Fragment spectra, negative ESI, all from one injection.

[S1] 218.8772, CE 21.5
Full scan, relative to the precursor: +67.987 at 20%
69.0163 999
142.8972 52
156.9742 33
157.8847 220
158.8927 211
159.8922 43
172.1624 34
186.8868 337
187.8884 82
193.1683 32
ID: Reads as inorganic or metal-containing ion. Elutes at 1398 s.

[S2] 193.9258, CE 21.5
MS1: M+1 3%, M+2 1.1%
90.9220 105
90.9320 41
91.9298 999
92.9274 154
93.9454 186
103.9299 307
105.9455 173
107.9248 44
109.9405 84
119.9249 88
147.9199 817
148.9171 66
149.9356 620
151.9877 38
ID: Reads as inorganic or metal-containing ion. Elutes at 1382 s.

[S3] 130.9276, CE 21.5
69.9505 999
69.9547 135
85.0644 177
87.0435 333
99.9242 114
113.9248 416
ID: Reads as inorganic or metal-containing ion. The spectrum may be mixed. Elutes at 1397 s.

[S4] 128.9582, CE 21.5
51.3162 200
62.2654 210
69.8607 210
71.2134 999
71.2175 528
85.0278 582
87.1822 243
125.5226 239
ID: Reads as inorganic or metal-containing ion. A better scan would help confirm this. The spectrum may be mixed. Elutes at 1381 s.

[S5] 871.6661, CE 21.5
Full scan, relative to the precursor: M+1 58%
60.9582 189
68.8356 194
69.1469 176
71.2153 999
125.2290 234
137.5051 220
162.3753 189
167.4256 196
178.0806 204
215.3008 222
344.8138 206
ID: Ion formula probably C53H91O9-. A better scan would help confirm this. Much of the strong signal is not assigned to this ion. Elutes at 1389 s.

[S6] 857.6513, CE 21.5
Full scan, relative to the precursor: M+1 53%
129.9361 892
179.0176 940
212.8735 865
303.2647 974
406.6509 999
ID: Ion formula probably C52H89O9-. A better scan would help confirm this. Much of the strong signal is not assigned to this ion. Elutes at 1382 s.

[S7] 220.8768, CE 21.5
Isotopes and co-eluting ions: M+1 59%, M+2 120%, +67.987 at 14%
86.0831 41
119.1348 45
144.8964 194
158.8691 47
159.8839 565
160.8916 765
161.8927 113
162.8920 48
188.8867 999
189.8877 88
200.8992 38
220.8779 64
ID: Reads as inorganic or metal-containing ion. Elutes at 1379 s.

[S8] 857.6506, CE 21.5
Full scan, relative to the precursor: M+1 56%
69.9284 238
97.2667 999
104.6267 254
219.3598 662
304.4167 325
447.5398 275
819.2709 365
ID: Ion formula probably C52H89O9-. A better scan would help confirm this. Much of the strong signal is not assigned to this ion. Elutes at 1392 s.

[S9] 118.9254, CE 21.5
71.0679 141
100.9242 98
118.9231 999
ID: Reads as inorganic or metal-containing ion. A better scan would help confirm this. The spectrum may be mixed. Elutes at 1398 s.

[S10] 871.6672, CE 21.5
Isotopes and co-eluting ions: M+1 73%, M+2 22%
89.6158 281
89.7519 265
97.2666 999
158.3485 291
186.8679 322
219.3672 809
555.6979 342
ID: Ion formula probably C53H91O9-. A better scan would help confirm this. Much of the strong signal is not assigned to this ion. Elutes at 1378 s.

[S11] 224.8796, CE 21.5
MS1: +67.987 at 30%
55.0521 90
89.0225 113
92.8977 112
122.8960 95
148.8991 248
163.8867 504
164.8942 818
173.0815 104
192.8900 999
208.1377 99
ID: Reads as inorganic or metal-containing ion. Elutes at 1397 s.

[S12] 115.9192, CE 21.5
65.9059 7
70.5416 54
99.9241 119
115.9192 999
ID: Reads as inorganic or metal-containing ion. A better scan would help confirm this. Elutes at 1383 s.

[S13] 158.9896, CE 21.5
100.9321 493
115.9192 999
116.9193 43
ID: Reads as inorganic or metal-containing ion. The spectrum may be mixed. Elutes at 1398 s.

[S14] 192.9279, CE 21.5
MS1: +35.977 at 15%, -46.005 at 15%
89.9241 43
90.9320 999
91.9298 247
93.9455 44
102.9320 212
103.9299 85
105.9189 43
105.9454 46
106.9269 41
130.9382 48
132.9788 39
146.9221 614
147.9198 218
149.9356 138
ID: Reads as inorganic or metal-containing ion. Elutes at 1382 s.

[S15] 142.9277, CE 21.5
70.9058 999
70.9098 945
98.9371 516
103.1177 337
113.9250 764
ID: Reads as inorganic or metal-containing ion. A better scan would help confirm this. The spectrum may be mixed. Elutes at 1394 s.

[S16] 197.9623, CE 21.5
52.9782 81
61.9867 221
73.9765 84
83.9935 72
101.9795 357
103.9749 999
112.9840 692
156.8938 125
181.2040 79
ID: Reads as inorganic or metal-containing ion. Elutes at 1379 s.

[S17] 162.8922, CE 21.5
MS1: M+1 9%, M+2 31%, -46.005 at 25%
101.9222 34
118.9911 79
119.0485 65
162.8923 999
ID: Reads as inorganic or metal-containing ion. A better scan would help confirm this. Elutes at 1398 s.

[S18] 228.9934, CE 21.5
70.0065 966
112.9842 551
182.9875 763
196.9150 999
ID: Reads as inorganic or metal-containing ion. A better scan would help confirm this. The spectrum may be mixed. Elutes at 1378 s.

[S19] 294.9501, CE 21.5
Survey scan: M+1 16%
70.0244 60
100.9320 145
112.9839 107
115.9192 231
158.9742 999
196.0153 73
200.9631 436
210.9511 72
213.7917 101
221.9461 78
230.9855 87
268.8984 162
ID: Reads as inorganic or metal-containing ion. Elutes at 1379 s.

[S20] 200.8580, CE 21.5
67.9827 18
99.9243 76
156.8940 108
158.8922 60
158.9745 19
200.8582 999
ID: Reads as inorganic or metal-containing ion. Elutes at 1398 s.

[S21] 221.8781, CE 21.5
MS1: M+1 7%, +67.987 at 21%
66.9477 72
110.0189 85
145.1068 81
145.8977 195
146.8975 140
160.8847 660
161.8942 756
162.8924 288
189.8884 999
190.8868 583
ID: Reads as inorganic or metal-containing ion. Elutes at 1379 s.

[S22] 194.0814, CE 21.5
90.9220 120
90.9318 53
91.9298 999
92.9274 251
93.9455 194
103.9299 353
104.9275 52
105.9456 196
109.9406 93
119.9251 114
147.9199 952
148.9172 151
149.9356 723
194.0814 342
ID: Reads as inorganic or metal-containing ion. The spectrum may be mixed. Elutes at 1394 s.

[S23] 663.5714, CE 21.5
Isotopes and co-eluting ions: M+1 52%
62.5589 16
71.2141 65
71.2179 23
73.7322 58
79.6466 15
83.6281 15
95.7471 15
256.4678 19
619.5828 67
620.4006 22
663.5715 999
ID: Ion formula probably C45H75O3-. A better scan would help confirm this. Elutes at 1398 s.

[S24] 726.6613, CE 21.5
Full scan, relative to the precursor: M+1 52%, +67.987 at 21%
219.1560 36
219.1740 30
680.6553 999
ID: Composition C44H88NO6-; not identified further. Class: Sphingolipids. A better scan would help confirm this. Elutes at 1395 s.
Assigned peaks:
  680.6553 C43H86NO4- loss of CH2O2

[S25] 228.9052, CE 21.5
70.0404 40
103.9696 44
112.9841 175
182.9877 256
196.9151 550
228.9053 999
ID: Reads as inorganic or metal-containing ion. Elutes at 1379 s.

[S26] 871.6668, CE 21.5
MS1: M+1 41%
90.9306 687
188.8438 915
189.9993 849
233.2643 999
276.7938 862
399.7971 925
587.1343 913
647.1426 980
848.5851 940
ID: Ion formula probably C53H91O9-. A better scan would help confirm this. Much of the strong signal is not assigned to this ion. Elutes at 1400 s.

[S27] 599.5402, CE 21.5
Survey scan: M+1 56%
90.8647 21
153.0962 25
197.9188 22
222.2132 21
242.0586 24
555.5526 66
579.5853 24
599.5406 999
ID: Reads as inorganic or metal-containing ion. Elutes at 1380 s.

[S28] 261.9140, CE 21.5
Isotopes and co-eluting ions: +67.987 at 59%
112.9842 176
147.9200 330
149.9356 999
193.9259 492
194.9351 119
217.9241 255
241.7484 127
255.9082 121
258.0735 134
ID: Reads as inorganic or metal-containing ion. Elutes at 1378 s.

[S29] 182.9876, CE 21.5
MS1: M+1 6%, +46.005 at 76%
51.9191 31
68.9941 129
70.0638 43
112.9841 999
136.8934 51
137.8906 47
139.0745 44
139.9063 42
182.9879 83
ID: Reads as inorganic or metal-containing ion. A better scan would help confirm this. Elutes at 1397 s.

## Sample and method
Organism: Solanum lycopersicum
Mass spectrometer: Thermo Q Exactive Plus Orbitrap
Study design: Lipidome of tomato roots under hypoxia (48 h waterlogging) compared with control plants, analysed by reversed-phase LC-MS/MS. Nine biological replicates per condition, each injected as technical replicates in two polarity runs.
Sample: extract: isopropanol/chloroform/methanol lipid extraction; material: roots; strain: Moneymaker; treatment: hypoxia (48 h waterlogging); method: C30 reversed phase, negative mode
Dataset: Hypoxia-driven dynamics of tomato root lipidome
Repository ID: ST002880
